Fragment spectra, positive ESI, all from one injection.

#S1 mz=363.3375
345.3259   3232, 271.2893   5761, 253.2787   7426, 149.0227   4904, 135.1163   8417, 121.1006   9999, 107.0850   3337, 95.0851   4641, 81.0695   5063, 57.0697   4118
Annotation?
Mass differences fit H2O to 345.3259. By mass alone: 135.1163 C10H15+, 121.1006 C9H13+, 107.0850 C8H11+, 95.0851 C7H11+, 81.0695 C6H9+, 57.0697 C4H9+. RT 1062 s.

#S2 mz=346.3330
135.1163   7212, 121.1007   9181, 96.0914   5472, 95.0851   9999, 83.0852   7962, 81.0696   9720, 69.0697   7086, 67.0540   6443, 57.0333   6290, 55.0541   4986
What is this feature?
By mass alone: 135.1163 C10H15+, 121.1007 C9H13+, 95.0851 C7H11+, 83.0852 C6H11+, 81.0696 C6H9+, 69.0697 C5H9+, 67.0540 C5H7+, 57.0333 C3H5O+, 55.0541 C4H7+. RT 1061 s.

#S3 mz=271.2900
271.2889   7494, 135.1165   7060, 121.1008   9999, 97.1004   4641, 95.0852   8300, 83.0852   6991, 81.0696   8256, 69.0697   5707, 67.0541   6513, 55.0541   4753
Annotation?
By mass alone: 69.0697 C5H9+, 67.0541 C5H7+, 55.0541 C4H7+. RT 1062 s.

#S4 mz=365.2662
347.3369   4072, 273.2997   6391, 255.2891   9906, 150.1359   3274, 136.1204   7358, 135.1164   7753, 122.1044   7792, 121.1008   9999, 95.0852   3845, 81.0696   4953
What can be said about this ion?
By mass alone: 135.1164 C10H15+, 121.1008 C9H13+, 95.0852 C7H11+, 81.0696 C6H9+. RT 1063 s.

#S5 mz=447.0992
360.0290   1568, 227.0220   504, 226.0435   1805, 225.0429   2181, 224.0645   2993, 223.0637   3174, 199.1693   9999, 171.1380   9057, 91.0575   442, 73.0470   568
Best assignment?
Likely siloxane background ion. This scan alone may not settle the call. RT 1061 s.

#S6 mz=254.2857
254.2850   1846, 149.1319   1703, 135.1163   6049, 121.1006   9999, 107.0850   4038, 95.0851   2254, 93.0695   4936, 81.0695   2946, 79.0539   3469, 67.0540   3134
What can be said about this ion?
Unassigned. RT 1062 s.

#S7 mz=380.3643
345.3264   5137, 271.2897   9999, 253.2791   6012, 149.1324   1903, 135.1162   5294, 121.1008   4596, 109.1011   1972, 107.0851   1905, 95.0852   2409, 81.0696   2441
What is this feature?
Mass differences fit H2O + NH3 to 345.3264. By mass alone: 149.1324 C11H17+, 135.1162 C10H15+, 121.1008 C9H13+, 109.1011 C8H13+, 107.0851 C8H11+, 95.0852 C7H11+, 81.0696 C6H9+. RT 1064 s.

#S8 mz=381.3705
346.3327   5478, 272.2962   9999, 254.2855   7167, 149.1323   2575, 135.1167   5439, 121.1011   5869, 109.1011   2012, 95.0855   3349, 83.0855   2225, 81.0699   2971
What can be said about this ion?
Mass differences fit H2O + NH3 to 346.3327. By mass alone: 149.1323 C11H17+, 135.1167 C10H15+, 121.1011 C9H13+, 109.1011 C8H13+, 95.0855 C7H11+, 83.0855 C6H11+, 81.0699 C6H9+. RT 1061 s.

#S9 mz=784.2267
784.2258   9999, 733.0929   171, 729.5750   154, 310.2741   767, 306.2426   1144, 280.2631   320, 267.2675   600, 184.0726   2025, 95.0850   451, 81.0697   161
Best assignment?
By mass alone: 95.0850 C7H11+, 81.0697 C6H9+. RT 1061 s.

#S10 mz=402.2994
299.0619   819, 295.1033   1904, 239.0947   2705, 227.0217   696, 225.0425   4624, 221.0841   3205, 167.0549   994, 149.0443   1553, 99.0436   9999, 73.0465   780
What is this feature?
Likely siloxane background ion. RT 1064 s.

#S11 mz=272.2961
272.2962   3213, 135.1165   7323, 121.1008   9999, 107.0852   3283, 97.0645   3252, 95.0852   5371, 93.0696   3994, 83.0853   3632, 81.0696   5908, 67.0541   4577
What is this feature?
By mass alone: 67.0541 C5H7+. RT 1064 s.

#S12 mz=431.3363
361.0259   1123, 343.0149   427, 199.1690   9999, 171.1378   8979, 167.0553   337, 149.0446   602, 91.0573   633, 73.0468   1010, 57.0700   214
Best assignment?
Best ion formula, uncertain: C24H47O6+. RT 1064 s.
Fragment ions: 199.1690 C12H23O2+; 171.1378 C10H19O2+; 149.0446 C5H9O5+

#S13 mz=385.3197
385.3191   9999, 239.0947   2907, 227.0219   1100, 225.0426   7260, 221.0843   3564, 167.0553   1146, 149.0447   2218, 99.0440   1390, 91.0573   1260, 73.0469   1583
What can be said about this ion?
Likely siloxane background ion. RT 1062 s.

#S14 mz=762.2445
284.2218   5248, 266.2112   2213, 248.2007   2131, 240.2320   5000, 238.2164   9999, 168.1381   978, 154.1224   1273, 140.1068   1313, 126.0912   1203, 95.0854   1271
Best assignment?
By mass alone: 168.1381 C10H18NO+, 154.1224 C9H16NO+, 140.1068 C8H14NO+, 126.0912 C7H12NO+, 95.0854 C7H11+. RT 1060 s.

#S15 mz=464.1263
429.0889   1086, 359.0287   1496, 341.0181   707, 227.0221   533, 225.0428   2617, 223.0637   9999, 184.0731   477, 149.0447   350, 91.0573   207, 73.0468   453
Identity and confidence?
Likely siloxane background ion. RT 1060 s.

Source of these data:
Sample origin: Homo sapiens
Mass spectrometer: Orbitrap Eclipse
Sample metadata: material: plasma (NIST SRM 1950 reference material)
Data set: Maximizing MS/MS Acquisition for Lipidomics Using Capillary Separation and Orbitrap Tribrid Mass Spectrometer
